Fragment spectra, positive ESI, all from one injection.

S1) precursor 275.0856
84.0430 100 C4H6NO+
85.0274 65 C4H5O2+
101.0701 13 C4H9N2O+
128.9524 11
130.0484 90 C5H8NO3+
146.0438 17 C5H8NO4+
184.0584 52 C8H10NO4+ (loss of C2H5NO3)
212.0547 26 C9H10NO5+ (loss of CH5NO2)
230.0661 7 C9H12NO6+ (loss of CH3NO)
258.0621 54 C10H12NO7+ (loss of NH3)
Annotation: C10H15N2O7+; most likely C10H14N2O7 as [M+H]+. No structure assigned. Likely class: Carboxylic acids and derivatives. (p = 0.79). It comes off at 5.3 min.

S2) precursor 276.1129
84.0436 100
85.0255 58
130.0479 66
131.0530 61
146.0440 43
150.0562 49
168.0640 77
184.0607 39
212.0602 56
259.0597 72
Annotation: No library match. Formula: undetermined. It comes off at 5.3 min.

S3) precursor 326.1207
58.0642 22 C3H8N+
59.0729 9
76.0753 100 C3H10NO+
136.0751 13 C8H10NO+
165.0521 4
Annotation: Best ion formula, uncertain: C15H20NO7+. Another ion of the same compound would help confirm this. (p = 0.83). It comes off at 5.3 min.

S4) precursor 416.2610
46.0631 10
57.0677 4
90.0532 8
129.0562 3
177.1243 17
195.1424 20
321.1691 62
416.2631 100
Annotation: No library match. Formula: undetermined. Fragments with one fitting formula: 90.0532 C3H8NO2+, 57.0677 C4H9+, 46.0631 C2H8N+. It comes off at 5.3 min.

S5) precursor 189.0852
70.0628 46 C4H8N+
84.0798 57 C5H10N+
86.0623 16
95.0597 92 C5H7N2+ (loss of C2H6O4)
96.0455 100 C5H6NO+ (loss of C2H7NO3)
107.0587 23 C6H7N2+ (loss of CH6O4)
109.0644 22
125.0693 34 C6H9N2O+ (loss of CH2O2 + H2O)
168.0662 29
171.0594 35
Annotation: Best ion formula, uncertain: C7H13N2O4+. (p = 0.57). It comes off at 5.3 min.
Ranked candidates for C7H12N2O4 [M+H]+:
Tabtoxinine-delta-lactam, NCC1(O)CCC(C(=O)O)NC1=O (7%)
DMDM hydantoin, CC1(C)C(=O)N(CO)C(=O)N1CO (5%)
something else (88%)

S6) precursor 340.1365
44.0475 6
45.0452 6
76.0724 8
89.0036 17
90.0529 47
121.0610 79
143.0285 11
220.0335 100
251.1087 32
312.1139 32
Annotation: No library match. Formula: undetermined. Fragments with one fitting formula: 90.0529 C3H8NO2+, 44.0475 C2H6N+. It comes off at 5.3 min.

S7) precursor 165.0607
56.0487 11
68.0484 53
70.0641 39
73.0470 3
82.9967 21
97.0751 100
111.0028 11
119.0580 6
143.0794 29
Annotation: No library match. Formula: undetermined. Fragments with one fitting formula: 70.0641 C4H8N+, 56.0487 C3H6N+. Commonly read as 70.0641 (proline immonium), though other structures fit. It comes off at 5.3 min.

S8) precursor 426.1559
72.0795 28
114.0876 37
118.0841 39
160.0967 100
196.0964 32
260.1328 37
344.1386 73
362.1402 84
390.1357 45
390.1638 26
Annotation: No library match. Formula: undetermined. Neutral losses: 2 H2O to 390.1357, CH2O2 + H2O to 362.1402. Fragments with one fitting formula: 118.0841 C5H12NO2+, 72.0795 C4H10N+. It comes off at 5.3 min.

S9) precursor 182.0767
91.0538 100 C7H7+ (loss of H6NNaO3)
92.0483 29
95.0473 35
98.9765 16
119.0476 59 C6H8NaO+ (loss of CH5NO2)
119.0608 18
122.0555 26 C5H9NNaO+ (loss of C2H4O2)
123.0434 40 C7H7O2+ (loss of H6NNaO)
136.0793 64
164.0791 25
Annotation: C7H13NNaO3+; most likely C7H13NO3 as [M+Na]+. No structure assigned. Another ion of the same compound would help confirm this. (p = 0.80). It comes off at 5.3 min.

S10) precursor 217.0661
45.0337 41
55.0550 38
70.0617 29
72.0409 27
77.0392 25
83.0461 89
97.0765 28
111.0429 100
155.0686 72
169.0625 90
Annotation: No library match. Formula: undetermined. Neutral losses: CH4S to 169.0625. Fragments with one fitting formula: 97.0765 C5H9N2+, 55.0550 C4H7+, 45.0337 C2H5O+. It comes off at 5.3 min.

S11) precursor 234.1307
45.0330 26 C2H5O+
55.0528 30 C4H7+
72.0791 67 C4H10N+
83.0481 45 C5H7O+
97.0239 14
101.0568 31
111.0420 98 C6H7O2+
127.0776 15
155.0677 100 C8H11O3+ (loss of C2H9NO2)
173.0769 83
Annotation: Best ion formula, uncertain: C10H20NO5+. (p = 0.70). It comes off at 5.3 min.
Ranked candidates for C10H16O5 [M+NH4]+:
Lactone G (AA-DEG), O=C1CCCCC(=O)OCCOCCO1 (15%)
something else (85%)

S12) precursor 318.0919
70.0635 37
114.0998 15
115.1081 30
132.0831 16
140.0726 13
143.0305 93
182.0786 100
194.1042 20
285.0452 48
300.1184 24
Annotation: The ion is C11H21KNO7+. Another ion of the same compound would help confirm this. It comes off at 5.3 min.

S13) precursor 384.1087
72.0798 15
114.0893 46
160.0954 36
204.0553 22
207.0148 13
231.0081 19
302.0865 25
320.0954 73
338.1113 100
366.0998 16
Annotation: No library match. Formula: undetermined. Neutral losses: H2O to 366.0998, CH2O2 + H2O to 320.0954. Fragments with one fitting formula: 72.0798 C4H10N+. It comes off at 5.3 min.

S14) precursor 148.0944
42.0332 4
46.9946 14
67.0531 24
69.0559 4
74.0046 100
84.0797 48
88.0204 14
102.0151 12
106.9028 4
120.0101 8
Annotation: Best ion formula, uncertain: C6H14NO3+. Much of the strong signal is not assigned to this ion. It comes off at 5.4 min.

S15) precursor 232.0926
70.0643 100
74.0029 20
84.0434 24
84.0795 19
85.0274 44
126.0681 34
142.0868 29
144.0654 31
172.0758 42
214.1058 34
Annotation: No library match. Tentative formulas, best first: C13H14NO3+ (score 0.64, explains 80%). The first would be C13H13NO3 as [M+H]+. If C13H14NO3+: main product ions: 172.0758 C11H10NO+, 144.0654 C6H10NO3+, 85.0274 C4H5O2+, 84.0795 C5H10N+, 84.0434 C4H6NO+, 70.0643 C4H8N+. It comes off at 5.4 min.

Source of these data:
Preparation in this study: UPLC-QTOF-MS of vinegar, positive mode.
Study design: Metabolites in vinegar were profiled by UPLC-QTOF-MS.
Run type: pooled QC
Method: positive mode UPLC-QTOF
Data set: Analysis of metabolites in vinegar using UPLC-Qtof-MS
